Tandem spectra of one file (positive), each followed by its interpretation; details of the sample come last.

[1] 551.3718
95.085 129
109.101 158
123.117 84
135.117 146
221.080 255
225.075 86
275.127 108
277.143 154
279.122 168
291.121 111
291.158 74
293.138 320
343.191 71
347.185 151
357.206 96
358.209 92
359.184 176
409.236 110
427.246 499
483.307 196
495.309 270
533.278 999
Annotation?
Tentative composition C35H51O5+. RT = 13.6 min.
Possible structures for C35H50O5 [M+H]+ (probability): 6% CC(C)=CCCC1(C)C(CC=C(C)C)CC2(CC=C(C)C)C(=O)C1(C(=O)C(C)C)C(=O)C1=C2OC(C)(C)C2OC12 (in silico) | 4% CC(C)=CCCC(C)=CCC12CC3C(C4OC4(C)C)C(CC=C(C)C)(C1=O)C(=O)C(C(=O)C(C)C)(C2=O)C3(C)C | 90% none of these
Annotated peaks: 95.085 C7H11+ | 109.101 C8H13+ | 123.117 C9H15+ | 135.117 C10H15+ | 221.080 C12H13O4+ | 225.075 C11H13O5+ | 275.127 C16H19O4+ | 277.143 C16H21O4+ | 279.122 C15H19O5+ | 291.121 C16H19O5+ | 291.158 C17H23O4+ | 293.138 C16H21O5+ | 343.191 C21H27O4+ | 347.185 C20H27O5+ | 357.206 C22H29O4+ | 359.184 C21H27O5+ | 409.236 C26H33O4+ | 427.246 C26H35O5+ | 483.307 C30H43O5+ loss of C5H8 | 495.309 C31H43O5+ loss of C4H8

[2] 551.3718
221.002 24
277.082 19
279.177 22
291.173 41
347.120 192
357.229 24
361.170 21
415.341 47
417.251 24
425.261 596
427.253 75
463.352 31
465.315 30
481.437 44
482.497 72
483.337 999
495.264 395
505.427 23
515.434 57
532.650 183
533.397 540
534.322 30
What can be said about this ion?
Tentative composition C35H51O5+. This scan alone may not settle the call. Some main peaks are unassigned, so the spectrum may be mixed. RT = 13.6 min

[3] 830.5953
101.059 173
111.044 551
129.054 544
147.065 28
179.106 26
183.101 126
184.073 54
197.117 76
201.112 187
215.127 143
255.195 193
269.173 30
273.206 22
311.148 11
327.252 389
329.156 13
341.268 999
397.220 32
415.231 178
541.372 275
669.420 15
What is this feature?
Ion C45H84NO12+, likely [M+NH4]+ of C45H80O12; structure open. RT = 13.6 min.
Annotated peaks: 101.059 C5H9O2+ | 111.044 C6H7O2+ | 129.054 C6H9O3+ | 183.101 C10H15O3+ | 197.117 C11H17O3+ | 201.112 C10H17O4+ | 215.127 C11H19O4+ | 255.195 C15H27O3+ | 327.252 C19H35O4+ | 341.268 C20H37O4+ | 415.231 C21H35O8+ | 541.372 C30H53O8+

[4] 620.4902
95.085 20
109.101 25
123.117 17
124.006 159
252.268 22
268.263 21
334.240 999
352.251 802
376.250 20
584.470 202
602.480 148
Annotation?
Tentatively Sulfobacin A, CC(C)CCCCCCCCCCCC(O)CC(=O)NC(CS(=O)(=O)O)C(O)CCCCCCCCCCCC(C)C or a related isomer (C34H69NO6S, [M+H]+). Class: Fatty Acyls. RT = 13.6 min.
Possible structures for C34H69NO6S [M+H]+ (probability): 53% Sulfobacin A, CC(C)CCCCCCCCCCCC(O)CC(=O)NC(CS(=O)(=O)O)C(O)CCCCCCCCCCCC(C)C | 9% CCCCCCCCCCCCCCCC(O)C(=O)NC(CS(=O)(=O)O)C(O)CCCCCCCCCCCCCC | 38% none of these
Annotated peaks: 124.006 C2H6NO3S+ | 334.240 C17H36NO3S+ | 352.251 C17H38NO4S+ | 584.470 C34H66NO4S+ loss of 2 H2O | 602.480 C34H68NO5S+ loss of H2O

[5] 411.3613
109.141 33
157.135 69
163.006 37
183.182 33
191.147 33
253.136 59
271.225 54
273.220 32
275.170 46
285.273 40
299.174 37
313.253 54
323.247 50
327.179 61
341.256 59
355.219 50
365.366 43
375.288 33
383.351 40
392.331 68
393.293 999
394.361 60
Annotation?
Tentative composition C29H47O+. This scan alone may not settle the call. RT = 13.7 min

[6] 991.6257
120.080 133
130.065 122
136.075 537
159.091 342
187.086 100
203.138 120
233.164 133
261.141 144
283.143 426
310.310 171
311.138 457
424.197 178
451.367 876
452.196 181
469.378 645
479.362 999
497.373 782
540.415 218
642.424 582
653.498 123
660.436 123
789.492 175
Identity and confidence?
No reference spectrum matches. No formula scored well. Fragments with one fitting formula: 159.091 C10H11N2+, 136.075 C8H10NO+, 130.065 C9H8N+, 120.080 C8H10N+. RT = 13.7 min

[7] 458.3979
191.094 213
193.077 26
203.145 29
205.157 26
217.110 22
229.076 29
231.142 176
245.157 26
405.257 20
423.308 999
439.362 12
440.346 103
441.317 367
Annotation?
Tentative composition C30H52NO2+. This scan alone may not settle the call. Some main peaks are unassigned, so the spectrum may be mixed. RT = 13.7 min

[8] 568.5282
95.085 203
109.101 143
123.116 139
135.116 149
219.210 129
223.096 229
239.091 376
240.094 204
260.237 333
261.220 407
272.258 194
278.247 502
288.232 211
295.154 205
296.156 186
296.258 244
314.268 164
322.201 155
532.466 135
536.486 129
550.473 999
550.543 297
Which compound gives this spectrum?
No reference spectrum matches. No formula scored well. Fragments with one fitting formula: 135.116 C10H15+, 123.116 C9H15+, 109.101 C8H13+, 95.085 C7H11+. RT = 13.7 min

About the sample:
Source given for the study: soil microbial community
MS platform: LTQ Orbitrap Velos Pro
Run details: material: arid grassland soil; method: LC-MS/MS positive mode, reversed-phase lipidomics; time: 0 min after wet-up; treatment: dry soil, no rewetting
Project: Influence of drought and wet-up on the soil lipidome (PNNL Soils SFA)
